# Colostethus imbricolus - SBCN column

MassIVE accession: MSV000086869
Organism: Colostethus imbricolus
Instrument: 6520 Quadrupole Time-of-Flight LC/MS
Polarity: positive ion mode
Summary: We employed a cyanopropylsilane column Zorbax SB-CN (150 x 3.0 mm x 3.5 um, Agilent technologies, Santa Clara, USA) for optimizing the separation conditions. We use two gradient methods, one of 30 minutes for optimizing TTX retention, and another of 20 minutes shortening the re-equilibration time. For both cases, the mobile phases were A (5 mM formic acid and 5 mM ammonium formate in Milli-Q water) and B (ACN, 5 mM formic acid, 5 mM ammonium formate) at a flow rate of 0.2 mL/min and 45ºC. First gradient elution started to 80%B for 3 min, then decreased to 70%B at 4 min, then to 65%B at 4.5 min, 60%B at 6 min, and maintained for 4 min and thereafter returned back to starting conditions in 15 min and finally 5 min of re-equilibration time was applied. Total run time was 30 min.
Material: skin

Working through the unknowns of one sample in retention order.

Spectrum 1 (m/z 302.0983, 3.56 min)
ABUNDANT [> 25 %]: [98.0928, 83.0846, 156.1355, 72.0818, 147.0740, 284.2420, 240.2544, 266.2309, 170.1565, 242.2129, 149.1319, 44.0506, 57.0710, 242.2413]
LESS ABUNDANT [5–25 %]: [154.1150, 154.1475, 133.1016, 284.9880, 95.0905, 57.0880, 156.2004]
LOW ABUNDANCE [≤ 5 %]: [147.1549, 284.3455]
Best ion formula, uncertain: C11H16N3O7+. This ion alone may not settle the call.

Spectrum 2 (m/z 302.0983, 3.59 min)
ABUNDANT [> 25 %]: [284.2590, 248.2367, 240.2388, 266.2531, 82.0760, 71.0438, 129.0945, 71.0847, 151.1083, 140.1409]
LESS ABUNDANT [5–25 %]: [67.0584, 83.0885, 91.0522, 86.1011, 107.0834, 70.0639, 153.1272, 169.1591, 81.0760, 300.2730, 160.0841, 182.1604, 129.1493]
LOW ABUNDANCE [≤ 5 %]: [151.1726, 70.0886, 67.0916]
Best ion formula, uncertain: C11H16N3O7+. This ion alone may not settle the call. Much of the strong signal is not assigned to this ion.

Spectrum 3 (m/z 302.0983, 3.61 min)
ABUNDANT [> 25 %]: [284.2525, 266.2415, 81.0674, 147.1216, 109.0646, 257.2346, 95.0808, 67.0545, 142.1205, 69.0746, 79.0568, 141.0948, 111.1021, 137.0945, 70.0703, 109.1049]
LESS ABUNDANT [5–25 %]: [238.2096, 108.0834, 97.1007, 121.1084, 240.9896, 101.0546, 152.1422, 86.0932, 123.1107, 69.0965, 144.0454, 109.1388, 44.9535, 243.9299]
Best ion formula, uncertain: C11H16N3O7+. This ion alone may not settle the call.

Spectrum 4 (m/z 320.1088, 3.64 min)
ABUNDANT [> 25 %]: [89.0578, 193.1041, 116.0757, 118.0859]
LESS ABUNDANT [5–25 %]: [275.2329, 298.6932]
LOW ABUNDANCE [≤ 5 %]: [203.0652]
[M+H]+ of C11H17N3O8, probably Tetrodotoxin, N=C1NC(O)C2C3OC4(O)OC(C(O)C2(N1)C4O)C3(O)CO. A better scan would help confirm this. (p = 0.85).
Peak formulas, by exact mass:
  118.0859: C5H12NO2+
  203.0652: C7H11N2O5+
Ranked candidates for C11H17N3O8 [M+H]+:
  Tetrodotoxin, N=C1NC(O)C2C3OC4(O)OC(C(O)C2(N1)C4O)C3(O)CO (85%)
  other (15%)

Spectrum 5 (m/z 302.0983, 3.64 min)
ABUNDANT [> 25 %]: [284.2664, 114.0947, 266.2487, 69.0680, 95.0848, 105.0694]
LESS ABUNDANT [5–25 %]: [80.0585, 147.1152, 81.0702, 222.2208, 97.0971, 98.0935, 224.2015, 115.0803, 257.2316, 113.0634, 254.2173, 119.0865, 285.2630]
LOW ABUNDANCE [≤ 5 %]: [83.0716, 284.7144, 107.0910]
Best ion formula, uncertain: C11H16N3O7+. This ion alone may not settle the call.

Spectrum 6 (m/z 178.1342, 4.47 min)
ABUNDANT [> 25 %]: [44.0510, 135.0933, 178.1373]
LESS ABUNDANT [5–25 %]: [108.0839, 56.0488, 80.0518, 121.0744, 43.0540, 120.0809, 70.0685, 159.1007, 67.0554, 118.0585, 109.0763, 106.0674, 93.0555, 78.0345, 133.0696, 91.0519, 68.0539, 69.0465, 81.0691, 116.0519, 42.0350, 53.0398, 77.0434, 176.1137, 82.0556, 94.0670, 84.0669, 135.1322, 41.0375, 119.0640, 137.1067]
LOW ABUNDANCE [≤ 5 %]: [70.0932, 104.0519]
C10H16N3+; most likely C10H15N3 as [M+H]+. No structure assigned. (p = 0.90).
Peak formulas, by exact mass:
  41.0375: C3H5+
  42.0350: C2H4N+
  43.0540: C3H7+
  44.0510: C2H6N+
  53.0398: C4H5+
  56.0488: C3H6N+
  67.0554: C5H7+
  78.0345: C5H4N+
  81.0691: C6H9+ (loss of C4H7N3)
  109.0763: C6H9N2+ (loss of C4H7N)
  120.0809: C8H10N+ (loss of C2H6N2)
  121.0744: C7H9N2+ (loss of C3H7N)
  137.1067: C8H13N2+ (loss of C2H3N)

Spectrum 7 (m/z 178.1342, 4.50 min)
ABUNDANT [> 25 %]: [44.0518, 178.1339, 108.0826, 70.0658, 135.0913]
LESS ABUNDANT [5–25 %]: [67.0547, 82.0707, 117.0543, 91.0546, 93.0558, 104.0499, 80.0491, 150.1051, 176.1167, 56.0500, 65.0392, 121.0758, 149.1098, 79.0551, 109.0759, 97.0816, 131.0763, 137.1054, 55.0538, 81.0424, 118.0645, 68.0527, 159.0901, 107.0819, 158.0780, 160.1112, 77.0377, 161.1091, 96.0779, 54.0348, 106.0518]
Ion formula C10H16N3+; adduct and structure open. A better scan would help confirm this.

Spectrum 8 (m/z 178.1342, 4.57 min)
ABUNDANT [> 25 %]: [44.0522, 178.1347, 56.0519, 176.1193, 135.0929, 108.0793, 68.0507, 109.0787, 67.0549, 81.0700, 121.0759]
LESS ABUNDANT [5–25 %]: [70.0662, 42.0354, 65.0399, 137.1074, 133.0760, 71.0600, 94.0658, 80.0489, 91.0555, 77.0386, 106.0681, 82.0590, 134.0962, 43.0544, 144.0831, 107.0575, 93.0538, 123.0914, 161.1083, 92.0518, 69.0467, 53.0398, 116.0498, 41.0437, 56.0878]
C10H16N3+; most likely C10H15N3 as [M+H]+. No structure assigned. (p = 0.91).
Peak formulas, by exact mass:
  42.0354: C2H4N+
  43.0544: C3H7+
  53.0398: C4H5+
  65.0399: C5H5+
  67.0549: C5H7+
  68.0507: C4H6N+
  70.0662: C4H8N+
  71.0600: C3H7N2+
  77.0386: C6H5+
  80.0489: C5H6N+ (loss of C5H10N2)
  81.0700: C6H9+ (loss of C4H7N3)
  91.0555: C7H7+ (loss of C3H9N3)
  94.0658: C6H8N+ (loss of C4H8N2)
  108.0793: C7H10N+ (loss of C3H6N2)
  121.0759: C7H9N2+ (loss of C3H7N)
  123.0914: C7H11N2+ (loss of C3H5N)
  133.0760: C8H9N2+ (loss of C2H7N)
  134.0962: C9H12N+ (loss of CH4N2)
  135.0929: C8H11N2+ (loss of C2H5N)
  137.1074: C8H13N2+ (loss of C2H3N)
  161.1083: C10H13N2+ (loss of NH3)
  178.1347: C10H16N3+ (precursor)

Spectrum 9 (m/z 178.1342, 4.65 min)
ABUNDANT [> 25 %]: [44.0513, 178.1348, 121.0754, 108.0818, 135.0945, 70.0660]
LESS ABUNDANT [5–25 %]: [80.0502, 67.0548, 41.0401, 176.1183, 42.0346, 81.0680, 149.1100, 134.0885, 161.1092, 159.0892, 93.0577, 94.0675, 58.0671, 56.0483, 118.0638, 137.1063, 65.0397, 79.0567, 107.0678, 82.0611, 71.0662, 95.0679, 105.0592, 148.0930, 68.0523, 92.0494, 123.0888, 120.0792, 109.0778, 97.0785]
C10H16N3+; most likely C10H15N3 as [M+H]+. No structure assigned. (p = 0.93).
Peak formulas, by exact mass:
  41.0401: C3H5+
  42.0346: C2H4N+
  56.0483: C3H6N+
  65.0397: C5H5+
  67.0548: C5H7+
  70.0660: C4H8N+
  80.0502: C5H6N+ (loss of C5H10N2)
  92.0494: C6H6N+ (loss of C4H10N2)
  108.0818: C7H10N+ (loss of C3H6N2)
  118.0638: C8H8N+ (loss of C2H8N2)
  120.0792: C8H10N+ (loss of C2H6N2)
  121.0754: C7H9N2+ (loss of C3H7N)
  137.1063: C8H13N2+ (loss of C2H3N)
  178.1348: C10H16N3+ (precursor)

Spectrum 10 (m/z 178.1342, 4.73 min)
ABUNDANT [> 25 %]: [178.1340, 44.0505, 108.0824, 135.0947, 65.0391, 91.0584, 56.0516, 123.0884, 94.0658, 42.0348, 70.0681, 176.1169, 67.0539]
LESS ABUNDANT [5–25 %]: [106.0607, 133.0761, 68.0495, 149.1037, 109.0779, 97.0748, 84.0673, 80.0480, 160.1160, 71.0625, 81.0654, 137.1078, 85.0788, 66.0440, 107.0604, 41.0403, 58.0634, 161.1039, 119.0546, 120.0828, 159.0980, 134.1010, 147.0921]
Ion formula C10H16N3+; adduct and structure open. A better scan would help confirm this.

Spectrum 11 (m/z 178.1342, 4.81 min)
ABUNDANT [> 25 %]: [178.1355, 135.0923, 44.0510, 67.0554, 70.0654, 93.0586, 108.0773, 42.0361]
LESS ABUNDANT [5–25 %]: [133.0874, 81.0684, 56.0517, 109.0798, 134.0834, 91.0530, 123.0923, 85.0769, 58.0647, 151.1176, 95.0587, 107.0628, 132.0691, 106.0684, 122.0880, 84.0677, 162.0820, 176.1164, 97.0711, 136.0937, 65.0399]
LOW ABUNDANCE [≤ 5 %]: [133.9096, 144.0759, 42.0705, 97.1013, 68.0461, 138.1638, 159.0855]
C10H16N3+; most likely C10H15N3 as [M+H]+. No structure assigned. A better scan would help confirm this. (p = 0.87).
Peak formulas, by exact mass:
  44.0510: C2H6N+
  58.0647: C3H8N+
  65.0399: C5H5+
  67.0554: C5H7+
  70.0654: C4H8N+
  81.0684: C6H9+ (loss of C4H7N3)
  85.0769: C4H9N2+ (loss of C6H7N)
  91.0530: C7H7+ (loss of C3H9N3)
  123.0923: C7H11N2+ (loss of C3H5N)
  135.0923: C8H11N2+ (loss of C2H5N)
  178.1355: C10H16N3+ (precursor)

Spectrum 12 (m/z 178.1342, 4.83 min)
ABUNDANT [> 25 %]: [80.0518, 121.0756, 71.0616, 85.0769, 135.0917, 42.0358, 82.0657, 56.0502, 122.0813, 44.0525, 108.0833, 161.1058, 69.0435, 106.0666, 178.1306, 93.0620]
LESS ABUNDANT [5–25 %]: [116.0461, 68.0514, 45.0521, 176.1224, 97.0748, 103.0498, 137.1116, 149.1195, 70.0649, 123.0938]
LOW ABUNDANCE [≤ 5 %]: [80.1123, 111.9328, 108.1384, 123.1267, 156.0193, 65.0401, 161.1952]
C10H16N3+; most likely C10H15N3 as [M+H]+. No structure assigned. (p = 0.82).
Peak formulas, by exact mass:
  56.0502: C3H6N+
  69.0435: C3H5N2+
  70.0649: C4H8N+
  71.0616: C3H7N2+
  82.0657: C5H8N+ (loss of C5H8N2)
  85.0769: C4H9N2+ (loss of C6H7N)
  97.0748: C5H9N2+ (loss of C5H7N)
  106.0666: C7H8N+ (loss of C3H8N2)
  121.0756: C7H9N2+ (loss of C3H7N)
  135.0917: C8H11N2+ (loss of C2H5N)
  161.1058: C10H13N2+ (loss of NH3)

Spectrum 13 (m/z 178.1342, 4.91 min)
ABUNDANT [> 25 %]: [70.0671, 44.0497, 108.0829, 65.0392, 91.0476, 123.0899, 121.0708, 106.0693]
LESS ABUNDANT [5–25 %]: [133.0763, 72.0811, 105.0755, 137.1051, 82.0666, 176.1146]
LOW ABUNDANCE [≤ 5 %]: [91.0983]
Ion formula C10H16N3+; adduct and structure open. A better scan would help confirm this. Much of the strong signal is not assigned to this ion.

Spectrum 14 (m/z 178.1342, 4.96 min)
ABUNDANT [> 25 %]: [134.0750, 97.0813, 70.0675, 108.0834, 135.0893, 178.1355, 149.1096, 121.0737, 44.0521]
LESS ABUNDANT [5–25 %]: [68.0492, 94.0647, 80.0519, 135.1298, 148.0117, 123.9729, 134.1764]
Best ion formula, uncertain: C10H16N3+. A better scan would help confirm this. Much of the strong signal is not assigned to this ion.
